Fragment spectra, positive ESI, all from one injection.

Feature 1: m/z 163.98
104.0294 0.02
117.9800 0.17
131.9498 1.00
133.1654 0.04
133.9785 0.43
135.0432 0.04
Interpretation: Reads as iron adduct ion (FeC6H6NO+). This scan alone may not settle the call. Confidence 0.89. It comes off at 17.0 min.

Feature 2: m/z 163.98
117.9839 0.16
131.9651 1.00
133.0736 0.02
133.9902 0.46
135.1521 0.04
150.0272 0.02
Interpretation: Reads as inorganic or metal-containing ion. This scan alone may not settle the call. Confidence 0.78. It comes off at 17.0 min.

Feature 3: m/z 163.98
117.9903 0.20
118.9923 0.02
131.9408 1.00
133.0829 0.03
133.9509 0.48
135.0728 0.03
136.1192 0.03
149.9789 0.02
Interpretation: Reads as inorganic or metal-containing ion. This scan alone may not settle the call. Confidence 0.78. It comes off at 17.1 min.

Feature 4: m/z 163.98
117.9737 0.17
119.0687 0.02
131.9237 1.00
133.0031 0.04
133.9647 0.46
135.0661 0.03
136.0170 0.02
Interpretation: Reads as inorganic or metal-containing ion. This scan alone may not settle the call. Confidence 0.78. It comes off at 17.1 min.

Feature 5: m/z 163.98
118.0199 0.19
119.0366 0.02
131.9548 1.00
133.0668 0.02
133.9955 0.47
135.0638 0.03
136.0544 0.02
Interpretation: Reads as inorganic or metal-containing ion. This scan alone may not settle the call. Confidence 0.78. It comes off at 17.1 min.

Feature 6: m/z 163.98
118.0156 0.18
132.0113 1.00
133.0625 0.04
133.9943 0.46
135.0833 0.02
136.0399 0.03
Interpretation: Reads as inorganic or metal-containing ion. This scan alone may not settle the call. Confidence 0.78. It comes off at 17.1 min.

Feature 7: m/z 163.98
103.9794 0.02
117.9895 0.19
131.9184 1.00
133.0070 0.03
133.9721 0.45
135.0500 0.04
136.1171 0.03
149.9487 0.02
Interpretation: Reads as inorganic or metal-containing ion. This scan alone may not settle the call. Confidence 0.78. It comes off at 17.1 min.

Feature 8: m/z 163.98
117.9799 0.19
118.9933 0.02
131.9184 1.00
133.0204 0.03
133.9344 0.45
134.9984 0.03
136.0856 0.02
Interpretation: Reads as inorganic or metal-containing ion. This scan alone may not settle the call. Confidence 0.78. It comes off at 17.1 min.

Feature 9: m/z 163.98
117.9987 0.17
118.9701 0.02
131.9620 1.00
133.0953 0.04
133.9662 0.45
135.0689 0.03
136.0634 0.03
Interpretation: Reads as inorganic or metal-containing ion. This scan alone may not settle the call. Confidence 0.78. It comes off at 17.2 min.

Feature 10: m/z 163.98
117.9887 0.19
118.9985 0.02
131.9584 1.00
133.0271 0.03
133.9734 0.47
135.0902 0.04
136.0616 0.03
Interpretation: Reads as inorganic or metal-containing ion. This scan alone may not settle the call. Confidence 0.78. It comes off at 17.2 min.

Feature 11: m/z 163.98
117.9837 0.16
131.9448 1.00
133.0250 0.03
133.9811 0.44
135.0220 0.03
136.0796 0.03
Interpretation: Reads as inorganic or metal-containing ion. This scan alone may not settle the call. Confidence 0.78. It comes off at 17.2 min.

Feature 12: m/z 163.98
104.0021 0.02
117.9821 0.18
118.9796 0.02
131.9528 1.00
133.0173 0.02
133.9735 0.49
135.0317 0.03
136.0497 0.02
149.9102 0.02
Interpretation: Reads as inorganic or metal-containing ion. This scan alone may not settle the call. Confidence 0.78. It comes off at 17.2 min.

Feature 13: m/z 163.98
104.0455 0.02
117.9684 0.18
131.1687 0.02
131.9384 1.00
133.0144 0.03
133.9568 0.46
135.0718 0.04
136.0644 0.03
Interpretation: Reads as inorganic or metal-containing ion. This scan alone may not settle the call. Confidence 0.78. It comes off at 17.2 min.

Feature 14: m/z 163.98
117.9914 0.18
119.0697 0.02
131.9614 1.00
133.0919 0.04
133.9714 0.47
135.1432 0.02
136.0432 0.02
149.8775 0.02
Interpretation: Reads as inorganic or metal-containing ion. This scan alone may not settle the call. Confidence 0.78. It comes off at 17.3 min.

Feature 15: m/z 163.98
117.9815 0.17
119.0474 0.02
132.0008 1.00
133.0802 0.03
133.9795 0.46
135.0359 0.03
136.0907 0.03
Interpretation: Reads as chromium adduct ion (CrC5H6NO2+). This scan alone may not settle the call. Confidence 0.69. It comes off at 17.3 min.

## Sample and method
Mass spectrometer: LTQ Orbitrap Velos (Thermo Scientific)
Run type: pooled QC
Project: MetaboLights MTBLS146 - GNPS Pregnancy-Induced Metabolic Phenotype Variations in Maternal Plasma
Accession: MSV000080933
